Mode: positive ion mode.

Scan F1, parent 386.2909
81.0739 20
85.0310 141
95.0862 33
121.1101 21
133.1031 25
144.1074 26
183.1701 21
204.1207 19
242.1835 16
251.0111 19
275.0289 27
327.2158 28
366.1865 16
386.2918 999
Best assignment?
Best ion formula, uncertain: C21H40NO5+. RT = 395 s

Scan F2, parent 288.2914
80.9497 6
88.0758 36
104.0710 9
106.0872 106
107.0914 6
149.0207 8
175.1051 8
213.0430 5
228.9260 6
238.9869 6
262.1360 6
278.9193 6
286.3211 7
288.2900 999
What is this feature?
Composition C17H38NO2+; not identified further. Estimated probability 0.92. RT = 395 s.
Possible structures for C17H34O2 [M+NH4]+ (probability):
0.30 Methyl hexadecanoate, CCCCCCCCCCCCCCCC(=O)OC
0.15 FA 17:0, CCCCCCCCCCCCCCCCC(=O)O
0.55 other
Fragment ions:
288.2900 C17H38NO2+ (precursor)
106.0872 C4H12NO2+ (C13H26 lost)
104.0710 C4H10NO2+ (C13H28 lost)
88.0758 C4H10NO+

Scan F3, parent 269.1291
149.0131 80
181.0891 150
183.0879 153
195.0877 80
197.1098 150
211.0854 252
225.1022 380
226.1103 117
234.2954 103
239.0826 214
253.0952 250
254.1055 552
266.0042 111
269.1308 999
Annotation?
Ion C16H17N2O2+, likely [M+H]+ of C16H16N2O2; structure open. RT = 371 s

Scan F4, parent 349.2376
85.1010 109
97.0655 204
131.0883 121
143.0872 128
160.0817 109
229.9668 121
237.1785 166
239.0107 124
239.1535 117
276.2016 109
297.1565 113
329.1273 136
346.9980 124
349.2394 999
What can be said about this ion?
Best ion formula, uncertain: C21H33O4+. RT = 315 s

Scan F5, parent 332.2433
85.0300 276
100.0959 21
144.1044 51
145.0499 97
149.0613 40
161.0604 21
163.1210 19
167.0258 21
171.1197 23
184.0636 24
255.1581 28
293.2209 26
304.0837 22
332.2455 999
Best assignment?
Composition C17H34NO5+; not identified further. A better scan would help confirm this. RT = 313 s

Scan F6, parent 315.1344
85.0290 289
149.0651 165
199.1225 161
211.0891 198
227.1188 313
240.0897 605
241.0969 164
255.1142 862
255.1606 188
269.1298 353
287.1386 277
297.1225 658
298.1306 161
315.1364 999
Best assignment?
Ion C17H19N2O4+, likely [M+H]+ of C17H18N2O4; structure open. Estimated probability 0.82. RT = 341 s.
Possible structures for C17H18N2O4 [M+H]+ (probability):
0.07 C=CC1=C(C)C(=Cc2[nH]c(C=O)c(CCC(=O)O)c2C)NC1=O
0.06 C=CC1=C(C)C(=O)NC1=Cc1[nH]c(C=O)c(CCC(=O)O)c1C
0.87 other
Fragment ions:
315.1364 C17H19N2O4+ (precursor)
298.1306 C17H18N2O3+•
287.1386 C16H19N2O3+ (CO lost)
269.1298 C16H17N2O2+ (CH2O2 lost)
255.1142 C15H15N2O2+ (C2H4O2 lost)
241.0969 C14H13N2O2+ (C3H6O2 lost)
240.0897 C14H12N2O2+•
227.1188 C14H15N2O+ (C3H4O3 lost)
85.0290 C4H5O2+

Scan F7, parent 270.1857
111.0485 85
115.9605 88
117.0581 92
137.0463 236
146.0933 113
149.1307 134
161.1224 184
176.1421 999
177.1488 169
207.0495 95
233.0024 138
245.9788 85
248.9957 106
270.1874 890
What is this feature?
Best ion formula, uncertain: C18H24NO+. The call may need more than this one scan. RT = 353 s

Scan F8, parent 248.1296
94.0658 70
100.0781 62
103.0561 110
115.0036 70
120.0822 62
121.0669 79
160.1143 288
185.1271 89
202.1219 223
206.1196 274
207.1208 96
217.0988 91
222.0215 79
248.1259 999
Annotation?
Mass differences fit C2H2O to 206.1196. By mass alone: 120.0822 C8H10N+, 94.0658 C6H8N+. RT = 317 s

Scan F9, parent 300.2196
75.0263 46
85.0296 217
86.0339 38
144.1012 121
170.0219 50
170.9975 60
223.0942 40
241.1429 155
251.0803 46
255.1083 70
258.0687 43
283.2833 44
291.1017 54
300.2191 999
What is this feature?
By mass alone: 85.0296 C4H5O2+. RT = 310 s

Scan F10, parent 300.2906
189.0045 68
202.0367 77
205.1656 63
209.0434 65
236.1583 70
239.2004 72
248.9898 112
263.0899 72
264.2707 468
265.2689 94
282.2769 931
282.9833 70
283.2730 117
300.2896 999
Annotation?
Composition C18H38NO2+; not identified further. RT = 357 s

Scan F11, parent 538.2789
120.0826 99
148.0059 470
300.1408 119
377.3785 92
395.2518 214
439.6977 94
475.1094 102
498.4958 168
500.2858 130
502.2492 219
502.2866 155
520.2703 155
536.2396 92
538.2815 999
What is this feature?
Composition C26H45NNaO7S+; not identified further. A better scan would help confirm this. RT = 306 s

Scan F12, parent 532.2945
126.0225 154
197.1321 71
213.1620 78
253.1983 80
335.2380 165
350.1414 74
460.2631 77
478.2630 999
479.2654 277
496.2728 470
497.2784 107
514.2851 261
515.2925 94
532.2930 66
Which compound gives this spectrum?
Tentatively CC(CC(O)C(=O)NCCS(=O)(=O)O)C1CCC2C3C(O)CC4CC(O)CCC4(C)C3CC(O)C12C or a related isomer (C26H45NO8S, [M+H]+). Likely class: Steroids and steroid derivatives. Estimated probability 0.51. RT = 313 s.
Possible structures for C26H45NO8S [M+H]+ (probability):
0.18 CC(CC(O)C(=O)NCCS(=O)(=O)O)C1CCC2C3C(O)CC4CC(O)CCC4(C)C3CC(O)C12C
0.03 CC(CC(O)C(=O)NCCS(=O)(=O)O)C1CC(O)C2C3C(O)CC4CC(O)CCC4(C)C3CCC12C
0.79 other
Fragment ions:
532.2930 C26H46NO8S+ (precursor)
514.2851 C26H44NO7S+ (H2O lost)
496.2728 C26H42NO6S+ (2 H2O lost)
478.2630 C26H40NO5S+ (3 H2O lost)
335.2380 C24H31O+ (C2H15NO7S lost)
253.1983 C16H29S+
197.1321 C15H17+
126.0225 C2H8NO3S+

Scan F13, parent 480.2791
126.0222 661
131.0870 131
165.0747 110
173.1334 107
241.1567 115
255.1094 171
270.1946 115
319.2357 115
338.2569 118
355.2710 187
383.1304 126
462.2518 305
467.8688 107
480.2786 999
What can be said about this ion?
Composition C26H42NO5S+; not identified further. A better scan would help confirm this. Estimated probability 0.97. RT = 307 s.
Fragment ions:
480.2786 C26H42NO5S+ (precursor)
255.1094 C16H17NS+•
173.1334 C13H17+
165.0747 C10H13S+
131.0870 C10H11+
126.0222 C2H8NO3S+

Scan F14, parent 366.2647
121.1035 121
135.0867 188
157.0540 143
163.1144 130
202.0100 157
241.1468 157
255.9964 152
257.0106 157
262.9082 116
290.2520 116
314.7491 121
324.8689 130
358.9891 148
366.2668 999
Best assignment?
Best ion formula, uncertain: C21H36NO4+. A better scan would help confirm this. Some main peaks are unassigned, so the spectrum may be mixed. RT = 393 s

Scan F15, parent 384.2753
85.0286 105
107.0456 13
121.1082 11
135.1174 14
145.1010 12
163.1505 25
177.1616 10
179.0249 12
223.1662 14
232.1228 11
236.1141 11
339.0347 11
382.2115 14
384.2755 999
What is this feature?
Best ion formula, uncertain: C21H38NO5+. Likely class: Fatty Acyls. Estimated probability 0.89. RT = 374 s.
Fragment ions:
384.2755 C21H38NO5+ (precursor)
145.1010 C11H13+
135.1174 C10H15+
85.0286 C4H5O2+

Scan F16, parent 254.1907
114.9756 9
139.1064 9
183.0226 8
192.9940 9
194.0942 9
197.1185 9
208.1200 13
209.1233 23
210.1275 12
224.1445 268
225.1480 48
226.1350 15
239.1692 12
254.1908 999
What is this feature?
Candidate ion formulas, none certain: C18H24N+ (score 0.61, explains 29%). If right, neutral C18H23N, [M+H]+. Assuming C18H24N+: assigned ions: 224.1445 C16H18N+, 210.1275 C15H16N+. RT = 316 s

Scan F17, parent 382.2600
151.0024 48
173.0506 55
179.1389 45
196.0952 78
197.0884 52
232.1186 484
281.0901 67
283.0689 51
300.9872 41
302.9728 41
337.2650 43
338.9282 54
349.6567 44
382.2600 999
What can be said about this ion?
Best ion formula, uncertain: C21H36NO5+. A better scan would help confirm this. Estimated probability 0.73. RT = 369 s.
Fragment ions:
382.2600 C21H36NO5+ (precursor)
232.1186 C10H18NO5+ (C11H18 lost)

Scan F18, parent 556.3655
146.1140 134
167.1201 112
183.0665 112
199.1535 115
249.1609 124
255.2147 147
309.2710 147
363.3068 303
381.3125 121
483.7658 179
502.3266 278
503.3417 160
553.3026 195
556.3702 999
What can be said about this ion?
No confident match or formula. RT = 371 s

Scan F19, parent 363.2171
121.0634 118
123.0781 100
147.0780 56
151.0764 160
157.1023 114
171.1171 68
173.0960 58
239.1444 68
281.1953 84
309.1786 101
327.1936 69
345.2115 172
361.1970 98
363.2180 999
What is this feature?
Ion C21H31O5+, likely [M+H]+ of C21H30O5; structure open. RT = 324 s

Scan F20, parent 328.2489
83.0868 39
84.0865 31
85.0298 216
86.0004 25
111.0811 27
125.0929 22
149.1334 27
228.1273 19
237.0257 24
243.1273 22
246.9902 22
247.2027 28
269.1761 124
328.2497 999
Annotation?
Composition C18H34NO4+; not identified further. RT = 366 s

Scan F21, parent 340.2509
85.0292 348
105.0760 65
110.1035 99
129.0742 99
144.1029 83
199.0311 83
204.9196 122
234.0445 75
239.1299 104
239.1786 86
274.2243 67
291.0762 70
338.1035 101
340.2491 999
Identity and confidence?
Best ion formula, uncertain: C19H34NO4+. A better scan would help confirm this. RT = 365 s

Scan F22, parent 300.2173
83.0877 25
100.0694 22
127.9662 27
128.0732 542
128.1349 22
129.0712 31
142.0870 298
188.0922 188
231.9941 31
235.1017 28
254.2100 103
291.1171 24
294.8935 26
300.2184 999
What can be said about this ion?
Composition C16H30NO4+; not identified further. A better scan would help confirm this. RT = 337 s

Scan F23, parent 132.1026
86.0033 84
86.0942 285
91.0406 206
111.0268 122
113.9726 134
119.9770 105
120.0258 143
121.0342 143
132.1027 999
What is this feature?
Best ion formula, uncertain: C6H14NO2+. RT = 326 s

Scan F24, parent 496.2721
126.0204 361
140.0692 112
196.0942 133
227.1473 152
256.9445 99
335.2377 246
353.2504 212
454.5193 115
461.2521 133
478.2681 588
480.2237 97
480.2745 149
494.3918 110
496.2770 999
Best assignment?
Best ion formula, uncertain: C26H42NO6S+. A better scan would help confirm this. RT = 312 s

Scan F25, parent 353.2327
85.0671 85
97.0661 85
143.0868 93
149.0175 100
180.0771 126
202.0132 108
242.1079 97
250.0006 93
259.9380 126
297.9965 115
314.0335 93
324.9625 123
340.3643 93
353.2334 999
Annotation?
Best ion formula, uncertain: C20H33O5+. RT = 352 s

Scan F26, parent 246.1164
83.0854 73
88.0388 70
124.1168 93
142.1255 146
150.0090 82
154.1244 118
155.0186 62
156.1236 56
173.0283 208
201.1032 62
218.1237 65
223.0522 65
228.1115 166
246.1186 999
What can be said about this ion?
By mass alone: 88.0388 C3H6NO2+, 83.0854 C6H11+. RT = 304 s

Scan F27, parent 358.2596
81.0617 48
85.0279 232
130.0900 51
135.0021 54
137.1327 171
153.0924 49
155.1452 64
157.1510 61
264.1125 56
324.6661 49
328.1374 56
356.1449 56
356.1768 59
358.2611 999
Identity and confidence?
Best ion formula, uncertain: C19H36NO5+. RT = 343 s

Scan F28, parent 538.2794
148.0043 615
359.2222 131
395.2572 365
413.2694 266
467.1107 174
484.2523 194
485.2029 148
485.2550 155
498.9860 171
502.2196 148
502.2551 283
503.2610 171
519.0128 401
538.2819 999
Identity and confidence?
Composition C26H45NNaO7S+; not identified further. A better scan would help confirm this. RT = 338 s

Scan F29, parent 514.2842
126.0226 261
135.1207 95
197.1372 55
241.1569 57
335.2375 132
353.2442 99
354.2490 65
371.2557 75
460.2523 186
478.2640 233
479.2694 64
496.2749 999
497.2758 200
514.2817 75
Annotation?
Ion C26H44NO7S+, likely [M+H]+ of C26H43NO7S; structure open. Likely class: Steroids and steroid derivatives. Estimated probability 0.83. RT = 312 s.
Possible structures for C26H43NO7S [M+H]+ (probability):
0.11 CC(CCC(=O)NCCS(=O)(=O)O)C1CCC2C3C(=O)C(O)C4CC(O)CCC4(C)C3CCC12C (in silico)
0.09 7-oxo-taurodeoxycholate, CC(CCC(=O)NCCS(=O)(=O)O)C1CCC2C3C(=O)CC4CC(O)CCC4(C)C3CC(O)C12C
0.80 other
Fragment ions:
514.2817 C26H44NO7S+ (precursor)
496.2749 C26H42NO6S+ (H2O lost)
478.2640 C26H40NO5S+ (2 H2O lost)
460.2523 C26H38NO4S+ (3 H2O lost)
335.2375 C24H31O+ (C2H13NO6S lost)
197.1372 C12H21S+
126.0226 C2H8NO3S+

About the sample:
Organism: Mus musculus
Instrument: maXis
Sample: treatment: control with PIC; material: placenta
Data set: CalTech murine model autism study
